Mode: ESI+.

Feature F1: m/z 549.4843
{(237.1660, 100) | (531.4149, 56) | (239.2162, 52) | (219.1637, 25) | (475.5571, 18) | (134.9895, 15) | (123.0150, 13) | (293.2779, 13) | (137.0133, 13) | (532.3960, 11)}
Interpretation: Ion formula C35H65O4+; adduct and structure open. A better scan would help confirm this. RT = 43.6 min

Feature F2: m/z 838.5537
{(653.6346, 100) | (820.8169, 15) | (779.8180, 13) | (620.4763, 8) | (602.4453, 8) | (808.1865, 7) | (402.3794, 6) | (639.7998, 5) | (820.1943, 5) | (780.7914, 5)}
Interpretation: Tentative composition C46H81NO10P+. Some main peaks are unassigned, so the spectrum may be mixed. RT = 43.7 min

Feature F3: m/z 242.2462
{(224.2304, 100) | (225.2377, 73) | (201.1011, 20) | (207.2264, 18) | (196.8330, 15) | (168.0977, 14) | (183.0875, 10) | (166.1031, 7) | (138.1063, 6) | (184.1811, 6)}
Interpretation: Tentative composition C15H32NO+. Some main peaks are unassigned, so the spectrum may be mixed. RT = 43.7 min

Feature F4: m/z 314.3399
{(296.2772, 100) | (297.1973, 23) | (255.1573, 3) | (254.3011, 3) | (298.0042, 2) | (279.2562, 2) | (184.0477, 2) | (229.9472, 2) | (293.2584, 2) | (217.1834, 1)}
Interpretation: Tentative composition C20H44NO+. A better scan would help confirm this. RT = 43.8 min

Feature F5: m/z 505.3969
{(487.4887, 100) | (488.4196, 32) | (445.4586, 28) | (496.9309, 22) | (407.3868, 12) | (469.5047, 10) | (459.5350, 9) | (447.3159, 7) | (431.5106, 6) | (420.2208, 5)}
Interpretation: Tentative composition C30H53N2O4+. A better scan would help confirm this. RT = 43.8 min

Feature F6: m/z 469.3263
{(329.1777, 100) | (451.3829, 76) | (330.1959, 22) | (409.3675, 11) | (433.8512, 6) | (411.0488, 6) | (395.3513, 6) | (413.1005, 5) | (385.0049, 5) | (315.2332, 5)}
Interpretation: Tentative composition C28H46NaO4+. A better scan would help confirm this. RT = 43.9 min

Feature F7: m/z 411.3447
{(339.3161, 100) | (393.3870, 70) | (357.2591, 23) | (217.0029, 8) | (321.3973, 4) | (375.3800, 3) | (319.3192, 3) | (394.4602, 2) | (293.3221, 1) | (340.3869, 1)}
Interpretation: Tentative composition C25H47O4+. A better scan would help confirm this. Some main peaks are unassigned, so the spectrum may be mixed. RT = 43.9 min

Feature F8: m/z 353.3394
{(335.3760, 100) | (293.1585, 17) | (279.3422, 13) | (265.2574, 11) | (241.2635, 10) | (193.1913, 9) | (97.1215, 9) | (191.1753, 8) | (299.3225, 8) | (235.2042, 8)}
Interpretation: Ion formula C23H45O2+; adduct and structure open. A better scan would help confirm this. Some main peaks are unassigned, so the spectrum may be mixed. RT = 43.9 min

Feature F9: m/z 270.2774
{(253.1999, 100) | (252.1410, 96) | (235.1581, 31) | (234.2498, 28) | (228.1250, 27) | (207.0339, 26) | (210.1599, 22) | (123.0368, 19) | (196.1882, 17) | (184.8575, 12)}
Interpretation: Tentative composition C17H36NO+. Some main peaks are unassigned, so the spectrum may be mixed. RT = 44.0 min

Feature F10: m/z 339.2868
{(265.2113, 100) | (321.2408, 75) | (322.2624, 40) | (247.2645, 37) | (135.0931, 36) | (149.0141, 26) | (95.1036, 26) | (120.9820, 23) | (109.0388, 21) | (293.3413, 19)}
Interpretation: Ion formula C21H39O3+; adduct and structure open. A better scan would help confirm this. Some main peaks are unassigned, so the spectrum may be mixed. RT = 44.0 min

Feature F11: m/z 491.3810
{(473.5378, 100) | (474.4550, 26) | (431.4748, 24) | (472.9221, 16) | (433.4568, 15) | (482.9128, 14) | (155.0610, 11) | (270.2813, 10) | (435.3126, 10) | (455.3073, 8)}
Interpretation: Tentative composition C29H51N2O4+. A better scan would help confirm this. Some main peaks are unassigned, so the spectrum may be mixed. RT = 44.1 min

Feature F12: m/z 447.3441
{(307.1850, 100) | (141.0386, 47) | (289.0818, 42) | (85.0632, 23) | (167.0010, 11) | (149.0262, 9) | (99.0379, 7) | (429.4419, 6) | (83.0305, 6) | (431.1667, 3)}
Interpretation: Tentative composition C28H47O4+. A better scan would help confirm this. Some main peaks are unassigned, so the spectrum may be mixed. RT = 44.1 min

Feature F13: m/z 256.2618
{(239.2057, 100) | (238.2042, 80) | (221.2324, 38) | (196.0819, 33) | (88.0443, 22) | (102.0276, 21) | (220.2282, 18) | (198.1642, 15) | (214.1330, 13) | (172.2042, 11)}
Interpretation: Tentative composition C16H34NO+. A better scan would help confirm this. Some main peaks are unassigned, so the spectrum may be mixed. RT = 44.1 min

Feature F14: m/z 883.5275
{(623.5398, 100) C42H71O3+ | (367.3914, 11) C25H51O+ | (313.2506, 8) C22H33O+ | (311.3254, 5) | (865.6902, 5) | (293.2031, 5) | (824.4872, 5) | (796.6221, 4) | (641.6611, 4) | (809.7076, 3)}
Interpretation: Likely the lipid PI 38:6 (C47H79O13P, [M+H]+). A better scan would help confirm this. RT = 44.1 min

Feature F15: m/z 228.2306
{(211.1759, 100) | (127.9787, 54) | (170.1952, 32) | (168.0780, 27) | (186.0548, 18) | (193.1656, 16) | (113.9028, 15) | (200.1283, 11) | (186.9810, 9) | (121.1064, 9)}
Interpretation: Tentative composition C14H30NO+. A better scan would help confirm this. Some main peaks are unassigned, so the spectrum may be mixed. RT = 44.2 min

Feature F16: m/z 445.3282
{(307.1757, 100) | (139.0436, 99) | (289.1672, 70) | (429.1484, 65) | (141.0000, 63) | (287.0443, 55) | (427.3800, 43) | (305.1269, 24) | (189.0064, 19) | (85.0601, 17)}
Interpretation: Tentative composition C28H45O4+. A better scan would help confirm this. Some main peaks are unassigned, so the spectrum may be mixed. RT = 44.2 min

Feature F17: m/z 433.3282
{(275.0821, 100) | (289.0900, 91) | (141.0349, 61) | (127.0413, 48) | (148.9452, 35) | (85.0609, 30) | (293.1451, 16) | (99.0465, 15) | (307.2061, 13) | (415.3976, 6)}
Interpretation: Tentative composition C27H45O4+. A better scan would help confirm this. Some main peaks are unassigned, so the spectrum may be mixed. RT = 44.3 min

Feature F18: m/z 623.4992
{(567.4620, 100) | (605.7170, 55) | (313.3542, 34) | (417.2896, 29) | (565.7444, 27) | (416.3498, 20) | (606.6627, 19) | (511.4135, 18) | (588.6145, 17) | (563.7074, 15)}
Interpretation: Ion formula C41H67O4+; adduct and structure open. A better scan would help confirm this. RT = 44.4 min

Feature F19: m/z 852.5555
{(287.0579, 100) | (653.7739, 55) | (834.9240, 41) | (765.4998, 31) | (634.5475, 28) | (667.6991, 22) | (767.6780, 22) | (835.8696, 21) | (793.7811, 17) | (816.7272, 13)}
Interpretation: Tentative composition C43H83NO13P+. Another ion of the same compound would help confirm this. RT = 44.4 min

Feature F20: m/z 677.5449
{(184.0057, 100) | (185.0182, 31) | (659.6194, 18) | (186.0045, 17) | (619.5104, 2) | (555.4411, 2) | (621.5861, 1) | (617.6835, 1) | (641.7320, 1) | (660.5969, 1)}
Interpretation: Likely inorganic or metal-containing ion. A better scan would help confirm this. RT = 44.7 min

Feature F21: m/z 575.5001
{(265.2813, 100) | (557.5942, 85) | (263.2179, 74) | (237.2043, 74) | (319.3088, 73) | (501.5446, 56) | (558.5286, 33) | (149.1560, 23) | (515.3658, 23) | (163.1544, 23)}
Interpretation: Ion formula C37H67O4+; adduct and structure open. A better scan would help confirm this. RT = 44.9 min

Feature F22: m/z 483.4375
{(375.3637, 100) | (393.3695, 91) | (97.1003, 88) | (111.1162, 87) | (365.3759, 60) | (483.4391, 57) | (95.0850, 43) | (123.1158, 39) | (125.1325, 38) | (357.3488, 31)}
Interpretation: Tentative composition C30H59O4+. RT = 44.9 min

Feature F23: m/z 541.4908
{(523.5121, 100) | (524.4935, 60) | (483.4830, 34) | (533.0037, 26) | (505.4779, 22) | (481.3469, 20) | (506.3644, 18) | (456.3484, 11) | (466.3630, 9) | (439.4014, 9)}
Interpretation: Tentative composition C32H65N2O4+. A better scan would help confirm this. RT = 45.0 min

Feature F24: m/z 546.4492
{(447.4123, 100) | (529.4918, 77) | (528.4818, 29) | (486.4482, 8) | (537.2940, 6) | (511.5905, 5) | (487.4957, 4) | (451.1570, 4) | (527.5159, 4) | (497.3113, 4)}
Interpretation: Tentative composition C34H60NO4+. A better scan would help confirm this. Some main peaks are unassigned, so the spectrum may be mixed. RT = 45.1 min

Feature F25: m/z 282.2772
{(282.2782, 100) precursor | (247.2414, 36) C18H31+ (loss of H2O + NH3) | (265.2520, 33) C18H33O+ (loss of NH3) | (97.1007, 13) C7H13+ (loss of C11H23NO) | (135.1165, 12) C10H15+ (loss of C8H21NO) | (114.0910, 11) C6H12NO+ (loss of C12H24) | (149.1322, 10) C11H17+ (loss of C7H19NO) | (111.1164, 9) C8H15+ (loss of C10H21NO) | (128.1066, 9) C7H14NO+ (loss of C11H22) | (95.0850, 8) C7H11+ (loss of C11H25NO)}
Interpretation: A weak lead: FA 18:1 amide, C18H35NO, [M+H]+. RT = 45.2 min

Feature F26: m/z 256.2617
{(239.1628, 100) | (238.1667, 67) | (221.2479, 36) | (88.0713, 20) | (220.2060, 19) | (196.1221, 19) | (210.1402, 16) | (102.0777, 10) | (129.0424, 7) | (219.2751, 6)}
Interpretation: Tentative composition C16H34NO+. A better scan would help confirm this. Some main peaks are unassigned, so the spectrum may be mixed. RT = 45.2 min

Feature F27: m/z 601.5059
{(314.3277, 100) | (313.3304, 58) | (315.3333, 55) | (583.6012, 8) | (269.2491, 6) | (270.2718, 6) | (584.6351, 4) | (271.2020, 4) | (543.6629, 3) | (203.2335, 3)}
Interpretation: Tentative composition C39H67O4+. What was isolated is the M+2 isotope of that ion. RT = 45.3 min

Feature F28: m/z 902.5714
{(286.9891, 100) | (470.4396, 14) | (469.4105, 13) | (455.4103, 11) C31H53NO+• | (456.4868, 10) | (647.4011, 9) | (639.6301, 7) | (817.6867, 6) | (885.7986, 3) | (599.4022, 2)}
Interpretation: Tentative composition C47H85NO13P+. Another ion of the same compound would help confirm this. RT = 45.4 min

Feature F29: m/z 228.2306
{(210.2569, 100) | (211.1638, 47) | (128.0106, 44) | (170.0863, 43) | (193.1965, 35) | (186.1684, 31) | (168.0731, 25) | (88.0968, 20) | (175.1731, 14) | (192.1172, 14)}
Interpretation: Tentative composition C14H30NO+. Some main peaks are unassigned, so the spectrum may be mixed. RT = 45.4 min

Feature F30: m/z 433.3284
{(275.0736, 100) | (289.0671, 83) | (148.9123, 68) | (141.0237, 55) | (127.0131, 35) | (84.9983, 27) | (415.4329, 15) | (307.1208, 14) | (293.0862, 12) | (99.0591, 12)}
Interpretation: Tentative composition C27H45O4+. A better scan would help confirm this. Some main peaks are unassigned, so the spectrum may be mixed. RT = 45.5 min

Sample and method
Organism or sample type: Homo sapiens
Instrument: LTQ Orbitrap Velos
Preparation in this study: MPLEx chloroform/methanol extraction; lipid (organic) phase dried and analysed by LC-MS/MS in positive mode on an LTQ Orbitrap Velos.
Treatment: MERS-CoV expressing RFP infection
Method: lipidomics, positive mode
Material: Calu-3 2B4 cells
Time: 7 hours
Data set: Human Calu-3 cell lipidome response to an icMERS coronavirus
